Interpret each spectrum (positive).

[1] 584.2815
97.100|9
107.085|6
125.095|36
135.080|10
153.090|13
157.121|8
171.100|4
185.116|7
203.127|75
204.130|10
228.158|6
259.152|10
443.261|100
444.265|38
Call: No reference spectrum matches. Formula: undetermined. Neutral losses: C2H8NO4P to 443.261. Fragments with one fitting formula: 157.121 C9H17O2+, 153.090 C9H13O2+, 135.080 C9H11O+, 125.095 C8H13O+, 107.085 C8H11+, 97.100 C7H13+. Eluted at 7.1 min.

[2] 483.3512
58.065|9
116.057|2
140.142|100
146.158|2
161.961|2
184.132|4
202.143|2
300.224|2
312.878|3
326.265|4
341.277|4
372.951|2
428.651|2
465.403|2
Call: Composition C24H51O9+; not identified further. A better scan would help confirm this. Eluted at 7.2 min.

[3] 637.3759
184.076|1
481.259|32 (C20H42NaO11+)
482.262|7
483.264|1
520.338|1
637.375|100 (C29H58NaO13+ (precursor))
Call: Tentative composition C29H58NaO13+. Another ion of the same compound would help confirm this. Estimated probability 0.76. Eluted at 7.2 min.

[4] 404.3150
125.096|8 (C8H13O+)
136.061|18
215.178|16 (C16H23+)
227.142|13
245.152|26 (C16H21O2+)
309.256|68 (C23H33+ (C2H9NO3 lost))
319.241|14 (C24H31+ (CH11NO3 lost))
330.177|9
337.251|59 (C24H33O+ (CH9NO2 lost))
355.262|82 (C24H35O2+ (CH7NO lost))
369.277|43 (C25H37O2+ (H2O + NH3 lost))
372.287|24 (C24H38NO2+ (CH4O lost))
386.301|11 (C25H40NO2+ (H2O lost))
404.314|100 (C25H42NO3+ (precursor))
Call: Tentatively COC(=O)CCC(C)C1CCC2C3CCC4CC(N)CCC4(C)C3CC(=O)C12C or a related isomer (C25H41NO3, [M+H]+). Likely class: Steroids and steroid derivatives. Estimated probability 0.51. Eluted at 7.3 min.
Ranked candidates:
COC(=O)CCC(C)C1CCC2C3CCC4CC(N)CCC4(C)C3CC(=O)C12C as [M+H]+ (0.32)
COC(=O)CCC(C)C1CCC2C3CCC4CCCCC4(C)C3=CC(=O)C12C as [M+NH4]+ (0.09)
not listed (0.59)

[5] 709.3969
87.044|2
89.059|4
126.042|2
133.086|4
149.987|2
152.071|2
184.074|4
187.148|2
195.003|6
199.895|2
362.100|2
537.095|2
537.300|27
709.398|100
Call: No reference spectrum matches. Formula: undetermined. Fragments with one fitting formula: 89.059 C4H9O2+, 87.044 C4H7O2+. Eluted at 7.3 min.

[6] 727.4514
156.102|1
184.072|1
212.164|2 (C12H22NO2+)
501.325|1
519.336|1
673.408|1
691.428|4 (C41H59N2O7+ (2 H2O lost))
692.429|2
709.438|19 (C41H61N2O8+ (H2O lost))
710.440|12
711.429|1
727.449|100 (C41H63N2O9+ (precursor))
Call: C41H63N2O9+; most likely C41H62N2O9 as [M+H]+. No structure assigned. Estimated probability 0.76. Eluted at 7.4 min.

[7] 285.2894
240.231|100 (C15H30NO+ (C2H7N lost))
241.234|14
285.289|87 (C17H37N2O+ (precursor))
Call: C17H37N2O+; most likely C17H36N2O as [M+H]+. No structure assigned. Estimated probability 0.79. Eluted at 7.4 min.
Ranked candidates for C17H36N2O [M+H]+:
N-[3-(Dimethylamino)propyl]dodecanamide, CCCCCCCCCCCC(=O)NCCCN(C)C (0.40)
N-[2-(dimethylamino)ethyl]tridecanamide, CCCCCCCCCCCCC(=O)NCCN(C)C (0.07)
N-[3-(ethylamino)propyl]dodecanamide, CCCCCCCCCCCC(=O)NCCCNCC (0.06)
not listed (0.47)

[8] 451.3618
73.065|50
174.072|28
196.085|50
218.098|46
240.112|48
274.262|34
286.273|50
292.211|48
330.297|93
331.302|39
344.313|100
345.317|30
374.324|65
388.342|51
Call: Composition C24H51O7+; not identified further. A better scan would help confirm this. Eluted at 7.4 min.

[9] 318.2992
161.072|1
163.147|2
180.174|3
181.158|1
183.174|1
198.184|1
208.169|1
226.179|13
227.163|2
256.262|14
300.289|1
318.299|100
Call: C18H40NO3+; most likely C18H39NO3 as [M+H]+. No structure assigned. Eluted at 7.5 min.

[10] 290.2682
74.060|1 (C3H8NO+)
118.086|1 (C5H12NO2+)
122.081|4 (C4H12NO3+)
242.247|12 (C15H32NO+ (CH4O2 lost))
243.250|2
272.258|1 (C16H34NO2+ (H2O lost))
290.268|100 (C16H36NO3+ (precursor))
Call: C16H36NO3+; most likely C16H35NO3 as [M+H]+. No structure assigned. Likely class: Organonitrogen compounds. Estimated probability 0.79. Eluted at 7.6 min.
Ranked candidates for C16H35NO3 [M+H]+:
N,N-bis(2-hydroxyethyl)dodecan-1-amine oxide, CCCCCCCCCCCC[N+]([O-])(CCO)CCO (0.46)
not listed (0.54)

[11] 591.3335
81.085|1
87.043|2 (C4H7O2+)
89.059|16 (C4H9O2+)
133.085|11 (C6H13O3+)
137.054|1
159.079|2 (C11H11O+)
177.111|1 (C8H17O4+)
182.837|1
200.236|22
201.240|11
372.148|2
374.142|1
519.313|3 (C26H47O10+ (CH5NaO2 lost))
591.335|100 (C27H52NaO12+ (precursor))
Call: C27H52NaO12+; most likely C27H52O12 as [M+Na]+. No structure assigned. Another ion of the same compound would help confirm this. Estimated probability 0.81. Eluted at 7.7 min.

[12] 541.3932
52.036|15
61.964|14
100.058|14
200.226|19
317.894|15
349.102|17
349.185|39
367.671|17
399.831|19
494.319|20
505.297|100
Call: Tentative composition C27H57O10+. A better scan would help confirm this. Eluted at 7.7 min.

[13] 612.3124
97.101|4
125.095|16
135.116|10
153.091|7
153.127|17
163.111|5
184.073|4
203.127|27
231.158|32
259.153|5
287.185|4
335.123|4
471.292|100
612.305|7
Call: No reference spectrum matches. Formula: undetermined. Neutral losses: C2H8NO4P to 471.292. Fragments with one fitting formula: 163.111 C11H15O+, 153.127 C10H17O+, 135.116 C10H15+, 125.095 C8H13O+. Eluted at 7.9 min.

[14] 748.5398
57.034|28 (C3H5O+)
59.049|47 (C3H7O+)
73.028|18 (C3H5O2+)
75.043|44 (C3H7O2+)
97.064|20 (C6H9O+)
99.079|26 (C6H11O+)
113.059|34 (C6H9O2+)
115.074|95 (C6H11O2+)
117.090|77 (C6H13O2+)
133.085|100 (C6H13O3+)
173.116|66 (C9H17O3+)
175.132|18 (C9H19O3+)
191.126|32 (C9H19O4+)
249.167|15 (C12H25O5+)
Call: C36H78NO14+; most likely C36H74O14 as [M+NH4]+. No structure assigned. Estimated probability 0.78. Eluted at 8.0 min.

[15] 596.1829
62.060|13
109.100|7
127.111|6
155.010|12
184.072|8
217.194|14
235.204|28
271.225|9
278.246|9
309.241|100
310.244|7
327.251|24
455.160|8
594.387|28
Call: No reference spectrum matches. Formula: undetermined. Fragments with one fitting formula: 127.111 C8H15O+, 109.100 C8H13+, 62.060 C2H8NO+. Eluted at 8.1 min.

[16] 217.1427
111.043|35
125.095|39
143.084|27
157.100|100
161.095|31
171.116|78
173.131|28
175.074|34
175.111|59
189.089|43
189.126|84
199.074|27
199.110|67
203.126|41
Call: Composition C11H21O4+; not identified further. A better scan would help confirm this. Eluted at 8.1 min.

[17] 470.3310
87.044|2
89.059|37 (C4H9O2+)
111.117|3
121.101|3
133.085|53 (C6H13O3+)
139.111|28 (C9H15O+)
171.137|20 (C10H19O2+)
177.111|12 (C8H17O4+)
183.137|100 (C11H19O2+)
215.164|5
221.138|3
239.147|4 (C10H23O6+)
283.174|15 (C12H27O7+)
470.332|6 (C22H48NO9+ (precursor))
Call: Tentative composition C22H48NO9+. Another ion of the same compound would help confirm this. Estimated probability 0.71. Eluted at 8.1 min.

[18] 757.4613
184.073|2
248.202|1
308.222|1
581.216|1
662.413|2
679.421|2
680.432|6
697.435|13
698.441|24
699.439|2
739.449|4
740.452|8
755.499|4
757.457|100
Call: Tentative composition C42H65N2O10+. A better scan would help confirm this. Eluted at 8.1 min.

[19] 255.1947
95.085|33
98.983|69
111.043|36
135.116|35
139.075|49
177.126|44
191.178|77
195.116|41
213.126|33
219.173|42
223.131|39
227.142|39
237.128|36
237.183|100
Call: Composition C15H27O3+; not identified further. Eluted at 8.1 min.

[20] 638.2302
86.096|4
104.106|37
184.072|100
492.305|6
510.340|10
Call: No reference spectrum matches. Candidate ion formulas, none certain: C30H37N3NaO11+ (score 0.24, explains 78%). Fragments with one fitting formula: 104.106 C5H14NO+. Often a marker: 104.106 (choline); isomers are possible. Eluted at 8.1 min.

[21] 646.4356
87.043|6 (C4H7O2+)
89.059|75 (C4H9O2+)
117.090|5 (C6H13O2+)
121.101|10 (C9H13+)
133.085|74 (C6H13O3+)
139.111|47 (C9H15O+)
171.137|39 (C10H19O2+)
177.111|16 (C8H17O4+)
183.137|100 (C11H19O2+)
184.071|7
215.163|9 (C12H23O3+)
257.173|51 (C14H25O4+)
258.177|44
259.179|29
Call: Tentatively CCCCCCCC(=O)OCCOCCOCCOCCOCCOCCOCCOCCOCCOCCOCCO (C30H60O13, [M+NH4]+). Likely class: Fatty Acyls. A better scan would help confirm this. Estimated probability 0.67. Eluted at 8.2 min.
Ranked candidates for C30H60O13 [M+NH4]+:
CCCCCCCC(=O)OCCOCCOCCOCCOCCOCCOCCOCCOCCOCCOCCO (0.67)
CCCCC(CC)C(=O)OCCOCCOCCOCCOCCOCCOCCOCCOCCOCCOCCO (0.07)
not listed (0.26)

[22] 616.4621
57.033|3
59.049|67 (C3H7O+)
89.059|6 (C4H9O2+ (*COC(C)CO))
99.080|5 (C6H11O+)
115.075|6 (C6H11O2+)
117.090|100 (C6H13O2+)
133.086|6 (C6H13O3+)
175.132|31 (C9H19O3+)
212.843|4
233.174|6
271.108|3
374.133|3
470.345|15
488.355|68
Call: [M+NH4]+ of C30H62O11, probably PPG (10), CC(O)COC(C)COC(C)COC(C)COC(C)COC(C)COC(C)COC(C)COC(C)COC(C)CO. Likely class: Organooxygen compounds. Estimated probability 0.85. Eluted at 8.3 min.
Ranked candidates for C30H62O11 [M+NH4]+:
PPG (10), CC(O)COC(C)COC(C)COC(C)COC(C)COC(C)COC(C)COC(C)COC(C)COC(C)CO (0.85)
CC(O)COC(C)COC(C)COC(C)COC(C)COCC(C)OCC(C)OCC(C)OCC(C)OCC(C)O (0.04)
not listed (0.11)

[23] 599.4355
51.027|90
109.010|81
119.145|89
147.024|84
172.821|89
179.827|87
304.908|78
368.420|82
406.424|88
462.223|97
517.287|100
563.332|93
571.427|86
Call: Tentative composition C30H63O11+. A better scan would help confirm this. Eluted at 8.3 min.

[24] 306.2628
71.085|4
73.064|10 (C4H9O+)
85.100|2
102.054|100 (C4H8NO2+)
106.041|11
124.052|4
227.200|5 (C14H27O2+ (C2H9NO2 lost))
270.242|2
288.141|3
Call: Tentative composition C16H36NO4+. A better scan would help confirm this. Estimated probability 0.71. Eluted at 8.3 min.

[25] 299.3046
268.262|100 (C17H34NO+ (CH5N lost))
269.265|16
282.278|15 (C18H36NO+ (NH3 lost))
283.281|3
299.304|36 (C18H39N2O+ (precursor))
Call: Tentatively N-[3-(methylamino)propyl]tetradecanamide, CCCCCCCCCCCCCC(=O)NCCCNC or a related isomer (C18H38N2O, [M+H]+). Estimated probability 0.50. Eluted at 8.4 min.
Ranked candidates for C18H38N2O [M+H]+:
N-[3-(methylamino)propyl]tetradecanamide, CCCCCCCCCCCCCC(=O)NCCCNC (0.50)
not listed (0.50)

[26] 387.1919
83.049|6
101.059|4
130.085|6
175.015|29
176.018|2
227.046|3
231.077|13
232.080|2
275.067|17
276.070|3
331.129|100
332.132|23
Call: Tentative composition C21H27N2O5+. A better scan would help confirm this. Eluted at 8.4 min.

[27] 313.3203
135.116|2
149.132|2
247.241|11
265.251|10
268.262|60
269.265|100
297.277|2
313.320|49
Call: Composition C19H41N2O+; not identified further. A better scan would help confirm this. Some main peaks are unassigned, so the spectrum may be mixed. Eluted at 8.4 min.

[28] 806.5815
75.043|15 (C3H7O2+)
97.064|17 (C6H9O+)
99.079|22 (C6H11O+)
103.038|11 (C4H7O3+)
113.059|27 (C6H9O2+)
114.049|11
115.074|100 (C6H11O2+)
117.090|68 (C6H13O2+)
131.069|12 (C6H11O3+)
133.085|90 (C6H13O3+)
173.116|67 (C9H17O3+)
175.132|17 (C9H19O3+)
184.072|14 (C9H12O4+•)
191.127|28 (C9H19O4+)
Call: C39H84NO15+; most likely C39H80O15 as [M+NH4]+. No structure assigned. Estimated probability 0.71. Eluted at 8.5 min.

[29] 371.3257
268.262|100 (C17H34NO+)
Call: Composition C21H43N2O3+; not identified further. A better scan would help confirm this. Estimated probability 0.97. Eluted at 8.5 min.

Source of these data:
Source given for the study: environmental samples
MS platform: LTQ Orbitrap Elite
Material: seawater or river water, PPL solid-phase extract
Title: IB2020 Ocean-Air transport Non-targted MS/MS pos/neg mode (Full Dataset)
